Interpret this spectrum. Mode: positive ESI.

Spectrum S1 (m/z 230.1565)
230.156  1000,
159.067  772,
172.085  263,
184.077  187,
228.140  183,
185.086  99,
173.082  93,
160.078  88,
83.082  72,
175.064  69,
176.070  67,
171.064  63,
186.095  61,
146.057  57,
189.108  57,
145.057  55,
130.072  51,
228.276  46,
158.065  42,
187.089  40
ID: C15H20NO+; most likely C15H19NO as [M+H]+. No structure assigned. This scan alone may not settle the call. Eluted at 3.5 min.
Chance of each structure for C15H19NO [M+H]+: 2-hexyl-1H-quinolin-4-one, CCCCCCc1cc(=O)c2ccccc2[nH]1 (in silico): 0.11; 2-(2,3-dimethylbutyl)quinoline-4-one, CC(C)C(C)Cc1cc(=O)c2ccccc2[nH]1: 0.04; none of these: 0.85

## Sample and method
Organism: Pseudomonas aeruginosa
MS platform: microTOF LC
Preparation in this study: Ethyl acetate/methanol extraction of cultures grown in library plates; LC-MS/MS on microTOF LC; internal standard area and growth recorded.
Strain: PA14
Genotype: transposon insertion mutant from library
Extract: ethyl acetate/methanol
Dataset: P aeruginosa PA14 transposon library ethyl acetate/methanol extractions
Tags: proteomics
